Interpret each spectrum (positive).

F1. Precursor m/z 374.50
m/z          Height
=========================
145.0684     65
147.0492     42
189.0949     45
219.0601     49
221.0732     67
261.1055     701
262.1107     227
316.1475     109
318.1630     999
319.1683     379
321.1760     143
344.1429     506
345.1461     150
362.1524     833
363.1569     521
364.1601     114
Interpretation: Reads as siloxane background ion. This scan alone may not settle the call. Estimated probability 0.93. Observed at 467 s.

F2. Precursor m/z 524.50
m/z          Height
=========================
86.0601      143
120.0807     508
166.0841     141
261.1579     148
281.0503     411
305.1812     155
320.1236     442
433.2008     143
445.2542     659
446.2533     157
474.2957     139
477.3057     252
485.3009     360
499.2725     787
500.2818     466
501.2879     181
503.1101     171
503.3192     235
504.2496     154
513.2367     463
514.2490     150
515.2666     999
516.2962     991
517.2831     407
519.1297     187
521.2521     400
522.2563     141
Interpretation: Reads as siloxane background ion. This scan alone may not settle the call. Estimated probability 0.93. Observed at 464 s.

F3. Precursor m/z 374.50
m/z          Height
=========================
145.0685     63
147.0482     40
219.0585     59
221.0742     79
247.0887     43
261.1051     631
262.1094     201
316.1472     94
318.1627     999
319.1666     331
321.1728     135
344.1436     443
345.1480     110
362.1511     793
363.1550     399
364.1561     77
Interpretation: Reads as siloxane background ion. This scan alone may not settle the call. Estimated probability 0.93. Observed at 465 s.

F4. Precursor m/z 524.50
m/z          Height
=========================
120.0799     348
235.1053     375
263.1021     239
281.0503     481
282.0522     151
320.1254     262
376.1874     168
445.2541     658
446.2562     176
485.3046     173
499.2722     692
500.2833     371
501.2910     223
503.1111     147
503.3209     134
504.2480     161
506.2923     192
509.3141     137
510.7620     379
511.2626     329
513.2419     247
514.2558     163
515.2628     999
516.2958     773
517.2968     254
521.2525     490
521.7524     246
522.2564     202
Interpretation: Reads as siloxane background ion. This scan alone may not settle the call. Estimated probability 0.93. Observed at 465 s.

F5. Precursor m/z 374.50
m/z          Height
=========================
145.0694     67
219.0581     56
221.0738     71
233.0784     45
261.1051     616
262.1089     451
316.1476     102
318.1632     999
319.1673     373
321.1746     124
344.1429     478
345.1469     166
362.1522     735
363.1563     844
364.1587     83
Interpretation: Reads as siloxane background ion. This scan alone may not settle the call. Estimated probability 0.93. Observed at 466 s.

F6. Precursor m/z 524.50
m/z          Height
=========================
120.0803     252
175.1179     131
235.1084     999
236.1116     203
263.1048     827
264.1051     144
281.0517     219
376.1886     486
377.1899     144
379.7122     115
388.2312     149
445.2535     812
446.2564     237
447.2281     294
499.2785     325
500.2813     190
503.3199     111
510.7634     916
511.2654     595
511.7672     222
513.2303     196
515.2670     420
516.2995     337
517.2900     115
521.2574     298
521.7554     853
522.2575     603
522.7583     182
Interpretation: Reads as siloxane background ion. This scan alone may not settle the call. Estimated probability 0.93. Observed at 466 s.

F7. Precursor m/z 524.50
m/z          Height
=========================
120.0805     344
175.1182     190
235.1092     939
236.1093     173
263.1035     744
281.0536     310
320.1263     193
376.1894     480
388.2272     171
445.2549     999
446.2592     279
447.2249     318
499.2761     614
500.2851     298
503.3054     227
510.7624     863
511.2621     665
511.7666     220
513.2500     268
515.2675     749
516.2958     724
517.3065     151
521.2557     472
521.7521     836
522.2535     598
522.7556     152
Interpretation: Reads as siloxane background ion. This scan alone may not settle the call. Estimated probability 0.93. Observed at 465 s.

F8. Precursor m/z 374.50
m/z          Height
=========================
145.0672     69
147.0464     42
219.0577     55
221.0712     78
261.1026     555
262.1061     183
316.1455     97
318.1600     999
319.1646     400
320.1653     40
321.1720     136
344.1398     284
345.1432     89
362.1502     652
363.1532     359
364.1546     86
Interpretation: Reads as siloxane background ion. This scan alone may not settle the call. Estimated probability 0.93. Observed at 465 s.

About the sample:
Organism or sample type: Homo sapiens
MS platform: TripleTOF 5600+
Study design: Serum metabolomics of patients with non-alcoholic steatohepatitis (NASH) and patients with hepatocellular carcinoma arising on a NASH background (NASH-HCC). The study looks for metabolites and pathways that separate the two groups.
Sample metadata: clinical group: NASH without carcinoma; material: serum; method: SWATH positive mode
Title: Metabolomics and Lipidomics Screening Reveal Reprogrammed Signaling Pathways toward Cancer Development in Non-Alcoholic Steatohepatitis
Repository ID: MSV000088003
